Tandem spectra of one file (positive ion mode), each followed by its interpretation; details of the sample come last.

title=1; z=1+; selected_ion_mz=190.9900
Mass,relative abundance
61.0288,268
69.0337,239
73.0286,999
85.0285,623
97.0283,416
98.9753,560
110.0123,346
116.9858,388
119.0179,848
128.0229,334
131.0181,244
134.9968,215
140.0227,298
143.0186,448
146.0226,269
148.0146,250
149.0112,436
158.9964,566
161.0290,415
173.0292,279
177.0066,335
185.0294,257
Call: Unassigned. It comes off at 14 s.

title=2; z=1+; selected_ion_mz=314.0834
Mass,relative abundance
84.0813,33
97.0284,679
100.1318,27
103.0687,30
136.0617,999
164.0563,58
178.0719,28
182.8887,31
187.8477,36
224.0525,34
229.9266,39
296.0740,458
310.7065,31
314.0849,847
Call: Ion formula probably C11H17NNaO8+. (p = 0.53). It comes off at 21 s.
Peak assignments: 97.0284 = C5H5O2+; 296.0740 = C11H15NNaO7+ (H2O lost); 314.0849 = C11H17NNaO8+ (precursor)

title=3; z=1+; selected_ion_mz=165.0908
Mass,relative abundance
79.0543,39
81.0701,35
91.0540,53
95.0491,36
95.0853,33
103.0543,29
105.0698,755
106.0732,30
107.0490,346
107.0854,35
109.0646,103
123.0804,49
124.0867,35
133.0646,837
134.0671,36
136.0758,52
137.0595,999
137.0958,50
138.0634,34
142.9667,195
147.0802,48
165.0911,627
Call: Likely Isoeugenol, CC=Cc1ccc(O)c(OC)c1 or a close isomer (C10H12O2, [M+H]+). Class: Phenols. (p = 0.73). It comes off at 203 s.
Peak assignments: 91.0540 = C7H7+ (C3H6O2 lost); 105.0698 = C8H9+ (C2H4O2 lost); 107.0490 = C7H7O+ (C3H6O lost); 109.0646 = C7H9O+ (C3H4O lost); 123.0804 = C8H11O+ (C2H2O lost); 133.0646 = C9H9O+ (CH4O lost); 137.0595 = C8H9O2+ (C2H4 lost); 137.0958 = C9H13O+ (CO lost); 147.0802 = C10H11O+ (H2O lost); 165.0911 = C10H13O2+ (precursor)
Possible structures (probability): 17% Isoeugenol, CC=Cc1ccc(O)c(OC)c1 as [M+H]+; 9% 4-(1-hydroxypropyl)-2-methoxyphenol, CCC(O)c1ccc(O)c(OC)c1 as [M+H-H2O]+; 5% 4-[(2S)-2-hydroxypropyl]-2-methoxyphenol, COc1cc(CC(C)O)ccc1O as [M+H-H2O]+; 3% 2-methoxy-5-[(E)-prop-1-enyl]phenol, CC=Cc1ccc(OC)c(O)c1 as [M+H]+; 66% something else

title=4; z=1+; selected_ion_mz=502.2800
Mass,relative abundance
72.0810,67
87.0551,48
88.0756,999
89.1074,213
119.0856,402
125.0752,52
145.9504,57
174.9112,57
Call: Fragments with one fitting formula: 119.0856 C9H11+, 89.1074 C4H13N2+, 88.0756 C4H10NO+, 72.0810 C4H10N+. It comes off at 332 s.

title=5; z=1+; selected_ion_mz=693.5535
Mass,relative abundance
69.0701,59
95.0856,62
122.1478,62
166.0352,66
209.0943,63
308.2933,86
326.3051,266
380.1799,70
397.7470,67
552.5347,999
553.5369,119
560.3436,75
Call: Likely the lipid PE-Cer 35:0;O3 (C37H77N2O7P, [M+H]+). (p = 0.88). It comes off at 440 s.
Peak assignments: 69.0701 = C5H9+; 95.0856 = C7H11+; 209.0943 = C8H18O4P+; 326.3051 = C20H40NO2+; 552.5347 = C35H70NO3+ (C2H8NO4P lost)

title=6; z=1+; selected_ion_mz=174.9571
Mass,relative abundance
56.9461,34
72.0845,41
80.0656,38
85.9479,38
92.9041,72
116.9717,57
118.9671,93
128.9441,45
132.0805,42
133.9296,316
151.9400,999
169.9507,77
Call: Likely inorganic or metal-containing ion. (p = 0.80). It comes off at 499 s.

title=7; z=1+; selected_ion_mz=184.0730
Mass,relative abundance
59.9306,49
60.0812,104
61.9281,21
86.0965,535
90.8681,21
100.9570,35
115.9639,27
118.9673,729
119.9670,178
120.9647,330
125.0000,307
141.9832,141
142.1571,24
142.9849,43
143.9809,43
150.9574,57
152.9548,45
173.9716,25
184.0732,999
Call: Composition C5H15NO4P+; not identified further. It comes off at 515 s.

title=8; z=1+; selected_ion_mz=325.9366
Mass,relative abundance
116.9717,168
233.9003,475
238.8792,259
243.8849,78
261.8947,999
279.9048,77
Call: Likely inorganic or metal-containing ion. (p = 0.80). It comes off at 576 s.

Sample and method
Source: Homo sapiens
Mass spectrometer: Q Exactive
Preparation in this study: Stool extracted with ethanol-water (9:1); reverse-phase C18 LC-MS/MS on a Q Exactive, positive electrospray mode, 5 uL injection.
Time: visit 2
Treatment: sleep restriction/sleep loss
Extract: ethanol-water (9:1)
Material: stool
Method: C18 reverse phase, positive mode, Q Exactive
Study: ONR Primary - Stool
